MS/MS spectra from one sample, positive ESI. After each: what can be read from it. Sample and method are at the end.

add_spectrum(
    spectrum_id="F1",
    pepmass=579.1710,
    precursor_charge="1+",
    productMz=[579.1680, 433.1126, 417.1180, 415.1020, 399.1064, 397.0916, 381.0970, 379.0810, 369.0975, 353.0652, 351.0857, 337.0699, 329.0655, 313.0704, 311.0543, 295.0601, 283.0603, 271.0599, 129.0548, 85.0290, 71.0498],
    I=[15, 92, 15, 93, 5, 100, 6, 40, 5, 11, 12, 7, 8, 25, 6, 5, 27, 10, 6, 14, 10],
    label=["C27H31O14+ precursor", "C21H21O10+", "C21H21O9+", "C21H19O9+", "", "C21H17O8+", "C21H17O7+", "", "C20H17O7+", "", "", "", "C17H13O7+", "", "", "C17H11O5+", "C16H11O5+", "C15H11O5+", "C6H9O3+", "C4H5O2+", "C4H7O+"]
)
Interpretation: Tentatively isovitexin 2''-O-rhamnoside, CC1OC(OC2C(c3c(O)cc4oc(-c5ccc(O)cc5)cc(=O)c4c3O)OC(CO)C(O)C2O)C(O)C(O)C1O or a related isomer (C27H30O14, [M+H]+). (p = 0.67). It comes off at 299 s.

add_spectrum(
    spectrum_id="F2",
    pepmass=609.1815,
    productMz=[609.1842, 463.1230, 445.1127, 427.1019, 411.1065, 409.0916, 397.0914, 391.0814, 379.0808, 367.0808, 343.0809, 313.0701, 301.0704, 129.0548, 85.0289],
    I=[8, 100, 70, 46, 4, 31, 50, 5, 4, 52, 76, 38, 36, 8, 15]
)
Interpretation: Ion formula C28H33O15+; adduct and structure open. It comes off at 262 s.

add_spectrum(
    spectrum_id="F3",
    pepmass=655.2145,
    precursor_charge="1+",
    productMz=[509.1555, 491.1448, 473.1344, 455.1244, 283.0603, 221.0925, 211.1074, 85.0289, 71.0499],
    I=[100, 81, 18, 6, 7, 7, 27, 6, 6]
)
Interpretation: Best ion formula, uncertain: C30H37O16+. The selected precursor is its M+2 isotope peak. It comes off at 316 s.

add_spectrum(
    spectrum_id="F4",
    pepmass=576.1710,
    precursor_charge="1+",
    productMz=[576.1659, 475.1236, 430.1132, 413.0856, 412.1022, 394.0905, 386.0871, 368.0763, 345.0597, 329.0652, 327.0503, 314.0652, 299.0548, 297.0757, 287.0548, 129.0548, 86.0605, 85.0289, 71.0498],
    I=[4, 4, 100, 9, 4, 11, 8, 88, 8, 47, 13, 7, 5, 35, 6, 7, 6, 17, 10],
    label=["", "C23H23O11+", "C21H20NO9+", "", "", "C18H18O10+•", "C19H16NO8+", "C19H14NO7+", "", "", "C17H11O7+", "", "C16H11O6+", "C17H13O5+", "C15H11O6+", "C6H9O3+", "C4H8NO+", "C4H5O2+", "C4H7O+"]
)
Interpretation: Best ion formula, uncertain: C27H30NO13+. (p = 0.68). It comes off at 246 s.

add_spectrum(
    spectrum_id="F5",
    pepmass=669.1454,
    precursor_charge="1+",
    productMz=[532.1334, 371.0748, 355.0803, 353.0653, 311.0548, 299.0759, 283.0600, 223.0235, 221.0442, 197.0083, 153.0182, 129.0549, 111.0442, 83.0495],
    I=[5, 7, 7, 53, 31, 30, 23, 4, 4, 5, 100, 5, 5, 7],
    label=["", "", "", "C19H13O7+", "C17H11O6+", "C13H15O8+", "C16H11O5+", "", "", "C8H5O6+", "", "C6H9O3+", "C6H7O2+", "C5H7O+"]
)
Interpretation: Best ion formula, uncertain: C32H29O16+. (p = 0.57). It comes off at 305 s.

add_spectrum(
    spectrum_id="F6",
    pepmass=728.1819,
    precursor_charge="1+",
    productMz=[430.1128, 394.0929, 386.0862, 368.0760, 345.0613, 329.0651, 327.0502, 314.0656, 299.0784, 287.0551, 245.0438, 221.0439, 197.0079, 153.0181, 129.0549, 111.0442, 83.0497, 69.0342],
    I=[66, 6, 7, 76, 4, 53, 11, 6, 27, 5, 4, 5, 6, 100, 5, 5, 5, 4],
    label=["C18H22O12+•", "C21H16NO7+", "", "C16H16O10+•", "C17H13O8+", "", "C17H11O7+", "C16H12NO6+", "C13H15O8+", "C15H11O6+", "", "", "C8H5O6+", "", "C6H9O3+", "C6H7O2+", "C5H7O+", "C4H5O+"]
)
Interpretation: Best ion formula, uncertain: C34H34NO17+. (p = 0.73). It comes off at 267 s.

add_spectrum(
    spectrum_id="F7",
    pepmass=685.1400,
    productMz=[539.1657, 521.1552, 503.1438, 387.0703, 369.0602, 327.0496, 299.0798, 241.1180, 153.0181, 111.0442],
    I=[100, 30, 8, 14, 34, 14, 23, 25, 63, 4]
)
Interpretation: Best ion formula, uncertain: C32H29O17+. Some main peaks are unassigned, so the spectrum may be mixed. It comes off at 311 s.

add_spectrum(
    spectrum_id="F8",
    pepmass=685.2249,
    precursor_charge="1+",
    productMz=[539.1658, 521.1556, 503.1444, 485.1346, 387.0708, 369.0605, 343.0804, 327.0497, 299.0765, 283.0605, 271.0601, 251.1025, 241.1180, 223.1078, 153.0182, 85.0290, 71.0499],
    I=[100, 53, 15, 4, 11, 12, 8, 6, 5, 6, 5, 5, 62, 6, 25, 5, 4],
    label=["", "C27H25N2O9+", "C24H25NO11+•", "", "C19H15O9+", "C19H13O8+", "", "C17H11O7+", "C13H15O8+", "C16H11O5+", "C15H11O5+", "C12H15N2O4+", "", "C11H15N2O3+", "", "C4H5O2+", "C4H7O+"]
)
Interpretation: Best ion formula, uncertain: C33H37N2O14+. (p = 0.65). It comes off at 310 s.

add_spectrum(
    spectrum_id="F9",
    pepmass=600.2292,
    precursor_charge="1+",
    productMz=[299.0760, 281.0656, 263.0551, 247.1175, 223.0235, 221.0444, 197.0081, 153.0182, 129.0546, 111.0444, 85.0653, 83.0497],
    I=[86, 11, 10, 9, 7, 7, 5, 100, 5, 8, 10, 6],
    label=["C13H15O8+", "C13H13O7+", "C13H11O6+", "C11H19O6+", "", "C11H9O5+", "C8H5O6+", "", "C6H9O3+", "C6H7O2+", "C5H9O+", "C5H7O+"]
)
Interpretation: C27H38NO14+; most likely C27H34O14 as [M+NH4]+. No structure assigned. Class: Benzene and substituted derivatives. (p = 0.88). It comes off at 286 s.

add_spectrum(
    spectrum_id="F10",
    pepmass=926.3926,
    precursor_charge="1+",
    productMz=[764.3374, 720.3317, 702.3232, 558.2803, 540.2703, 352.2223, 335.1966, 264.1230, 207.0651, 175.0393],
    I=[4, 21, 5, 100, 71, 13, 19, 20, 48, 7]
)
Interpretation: Best ion formula, uncertain: C44H62NO20+. The selected precursor is its M+2 isotope peak. It comes off at 306 s.

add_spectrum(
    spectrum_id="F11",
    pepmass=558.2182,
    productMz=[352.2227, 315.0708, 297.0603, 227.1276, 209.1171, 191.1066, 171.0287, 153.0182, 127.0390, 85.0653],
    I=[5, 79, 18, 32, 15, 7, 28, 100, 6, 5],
    label=["", "", "C13H13O8+", "C12H19O4+", "C12H17O3+", "C12H15O2+", "C7H7O5+", "", "C6H7O3+", "C5H9O+"]
)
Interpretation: Tentatively CC(C=CCC1C(=O)CCC1CC(=O)O)OC1OC(COC(=O)c2cc(O)c(O)c(O)c2)C(O)C(O)C1O or a related isomer (C25H32O13, [M+NH4]+). Class: Fatty Acyls. (p = 0.51). It comes off at 260 s.
Possible structures for C25H32O13 [M+NH4]+ (probability): O=C(O)CC1CCC(=O)C1CC=CCCOC1OC(COC(=O)c2cc(O)c(O)c(O)c2)C(O)C(O)C1O: 0.16 | CC(C=CCC1C(=O)CCC1CC(=O)O)OC1OC(COC(=O)c2cc(O)c(O)c(O)c2)C(O)C(O)C1O: 0.04 | something else: 0.80

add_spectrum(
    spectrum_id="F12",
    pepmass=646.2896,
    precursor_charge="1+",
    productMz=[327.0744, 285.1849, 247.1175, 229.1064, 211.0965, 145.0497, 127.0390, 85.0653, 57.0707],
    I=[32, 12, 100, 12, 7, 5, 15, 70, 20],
    label=["C11H19O9S+", "C19H25O2+", "C11H19O6+", "C15H17S+", "C11H15O4+", "C6H9O4+", "C6H7O3+", "C5H9O+", "C4H9+"]
)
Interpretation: Best ion formula, uncertain: C30H48NO12S+. This ion alone may not settle the call. (p = 0.86). It comes off at 312 s.

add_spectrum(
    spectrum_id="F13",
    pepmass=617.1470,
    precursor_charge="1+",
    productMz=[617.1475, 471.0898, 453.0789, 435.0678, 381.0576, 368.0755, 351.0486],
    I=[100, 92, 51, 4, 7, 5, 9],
    label=["C27H30NaO15+ precursor", "C21H20NaO11+", "C21H18NaO10+", "", "", "", "C17H12NaO7+"]
)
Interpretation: Likely 2''-O-rhamnosylisoorietin, CC1OC(OC2C(c3c(O)cc4oc(-c5ccc(O)c(O)c5)cc(=O)c4c3O)OC(CO)C(O)C2O)C(O)C(O)C1O or a close isomer (C27H30O15, [M+Na]+). (p = 0.89). It comes off at 242 s.
Possible structures for C27H30O15 [M+Na]+ (probability): 2''-O-rhamnosylisoorietin, CC1OC(OC2C(c3c(O)cc4oc(-c5ccc(O)c(O)c5)cc(=O)c4c3O)OC(CO)C(O)C2O)C(O)C(O)C1O: 0.26 | Orientin 2''-O-rhamnoside, CC1OC(OC2C(c3c(O)cc(O)c4c(=O)cc(-c5ccc(O)c(O)c5)oc34)OC(CO)C(O)C2O)C(O)C(O)C1O: 0.06 | CC1OC(OC2C(c3c(O)cc(O)c4c(=O)c(O)c(-c5ccc(O)cc5)oc34)OC(CO)C(O)C2O)C(O)C(O)C1O: 0.03 | something else: 0.65

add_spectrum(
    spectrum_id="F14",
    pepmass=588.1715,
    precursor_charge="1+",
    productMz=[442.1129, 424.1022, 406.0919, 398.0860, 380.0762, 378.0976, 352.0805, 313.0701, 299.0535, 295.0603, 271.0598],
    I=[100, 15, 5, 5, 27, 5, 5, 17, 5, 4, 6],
    label=["", "C19H20O11+•", "C22H16NO7+", "", "C20H14NO7+", "C21H16NO6+", "", "", "", "C17H11O5+", ""]
)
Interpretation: Best ion formula, uncertain: C28H30NO13+. (p = 0.66). It comes off at 312 s.

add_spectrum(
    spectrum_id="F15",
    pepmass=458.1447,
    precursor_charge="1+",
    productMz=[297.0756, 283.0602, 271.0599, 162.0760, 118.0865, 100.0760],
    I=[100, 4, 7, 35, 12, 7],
    label=["C17H13O5+", "C16H11O5+", "C15H11O5+", "C6H12NO4+", "C5H12NO2+", "C5H10NO+"]
)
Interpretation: Best ion formula, uncertain: C23H24NO9+. (p = 0.71). It comes off at 298 s.

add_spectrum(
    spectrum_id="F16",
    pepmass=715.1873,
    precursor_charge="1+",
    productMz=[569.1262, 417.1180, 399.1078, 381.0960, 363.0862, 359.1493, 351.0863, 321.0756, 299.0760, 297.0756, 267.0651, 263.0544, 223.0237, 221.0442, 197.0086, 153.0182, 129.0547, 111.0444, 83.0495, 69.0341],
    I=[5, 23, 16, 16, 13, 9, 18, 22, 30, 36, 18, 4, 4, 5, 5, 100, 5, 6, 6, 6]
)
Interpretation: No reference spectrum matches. No formula scored well. By mass alone: 111.0444 C6H7O2+, 83.0495 C5H7O+, 69.0341 C4H5O+. It comes off at 295 s.

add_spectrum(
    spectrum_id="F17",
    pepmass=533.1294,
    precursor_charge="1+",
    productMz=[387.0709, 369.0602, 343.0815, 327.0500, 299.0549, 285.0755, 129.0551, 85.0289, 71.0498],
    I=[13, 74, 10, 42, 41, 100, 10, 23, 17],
    label=["C19H15O9+", "C19H13O8+", "C18H15O7+", "C17H11O7+", "C16H11O6+", "", "C6H9O3+", "C4H5O2+", "C4H7O+"]
)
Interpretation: Best ion formula, uncertain: C25H25O13+. (p = 0.70). It comes off at 289 s.

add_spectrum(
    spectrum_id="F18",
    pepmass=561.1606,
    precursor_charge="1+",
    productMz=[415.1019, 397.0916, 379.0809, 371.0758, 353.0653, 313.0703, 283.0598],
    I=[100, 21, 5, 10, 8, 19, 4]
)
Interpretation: Ion formula C27H29O13+; adduct and structure open. It comes off at 312 s.

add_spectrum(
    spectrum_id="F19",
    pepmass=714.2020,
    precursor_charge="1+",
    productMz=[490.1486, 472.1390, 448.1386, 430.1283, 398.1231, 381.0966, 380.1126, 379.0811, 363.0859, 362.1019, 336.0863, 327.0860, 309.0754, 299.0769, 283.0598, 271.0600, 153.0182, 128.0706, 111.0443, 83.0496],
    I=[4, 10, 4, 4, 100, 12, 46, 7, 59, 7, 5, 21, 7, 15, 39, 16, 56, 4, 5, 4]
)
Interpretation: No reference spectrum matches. Ranked ion formulas (unconfirmed): C27H41NO19P+ 0.27. By mass alone: 111.0443 C6H7O2+. It comes off at 244 s.

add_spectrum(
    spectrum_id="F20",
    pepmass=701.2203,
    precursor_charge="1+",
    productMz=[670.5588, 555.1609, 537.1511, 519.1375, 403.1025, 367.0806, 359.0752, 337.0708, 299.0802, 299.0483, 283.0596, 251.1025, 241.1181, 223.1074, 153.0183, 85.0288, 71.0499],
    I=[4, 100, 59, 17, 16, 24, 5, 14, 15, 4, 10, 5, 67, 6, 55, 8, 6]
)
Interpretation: Ion formula C36H38NaO13+; adduct and structure open. This ion alone may not settle the call. It comes off at 296 s.

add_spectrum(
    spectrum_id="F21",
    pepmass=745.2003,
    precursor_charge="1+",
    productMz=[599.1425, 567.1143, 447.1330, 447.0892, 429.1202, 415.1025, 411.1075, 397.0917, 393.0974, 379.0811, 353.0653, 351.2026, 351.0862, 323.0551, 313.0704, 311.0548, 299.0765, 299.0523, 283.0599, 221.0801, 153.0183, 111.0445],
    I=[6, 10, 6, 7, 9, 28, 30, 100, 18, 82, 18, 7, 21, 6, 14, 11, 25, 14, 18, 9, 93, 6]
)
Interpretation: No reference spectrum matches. No formula scored well. By mass alone: 111.0445 C6H7O2+. It comes off at 336 s.

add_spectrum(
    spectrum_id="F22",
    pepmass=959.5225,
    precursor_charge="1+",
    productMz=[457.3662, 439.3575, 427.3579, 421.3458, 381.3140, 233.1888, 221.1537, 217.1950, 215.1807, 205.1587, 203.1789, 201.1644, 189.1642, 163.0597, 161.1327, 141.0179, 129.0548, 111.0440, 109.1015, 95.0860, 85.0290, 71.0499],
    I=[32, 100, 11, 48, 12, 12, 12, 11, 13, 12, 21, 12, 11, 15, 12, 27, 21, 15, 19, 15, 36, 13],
    label=["", "C30H47O2+", "C29H47O2+", "", "", "", "C14H21O2+", "C16H25+", "C16H23+", "C14H21O+", "", "C15H21+", "C14H21+", "C6H11O5+", "C12H17+", "C6H5O4+", "C6H9O3+", "C6H7O2+", "C8H13+", "C7H11+", "C4H5O2+", "C4H7O+"]
)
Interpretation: Tentatively soyasaponin A3, CC1OC(OC2C(OC3C(OC4CCC5(C)C(CCC6(C)C5CC=C5C7CC(C)(C)C(O)C(O)C7(C)CCC56C)C4(C)CO)OC(C(=O)O)C(O)C3O)OC(CO)C(O)C2O)C(O)C(O)C1O or a related isomer (C48H78O19, [M+H]+). (p = 0.53). It comes off at 336 s.
Possible structures for C48H78O19 [M+H]+ (probability): CC1OC(OC2C(OC3C(OC4CCC5(C)C(CCC6(C)C5CC=C5C7CC(C)(CO)CC(O)C7(C)CCC56C)C4(C)CO)OC(C(=O)O)C(O)C3O)OC(CO)C(O)C2O)C(O)C(O)C1O: 0.20 | soyasaponin A3, CC1OC(OC2C(OC3C(OC4CCC5(C)C(CCC6(C)C5CC=C5C7CC(C)(C)C(O)C(O)C7(C)CCC56C)C4(C)CO)OC(C(=O)O)C(O)C3O)OC(CO)C(O)C2O)C(O)C(O)C1O: 0.10 | something else: 0.70

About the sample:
Source: Mimosa
Instrument: Orbitrap Fusion
Run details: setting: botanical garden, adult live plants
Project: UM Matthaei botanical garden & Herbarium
Tags: Plant peptides
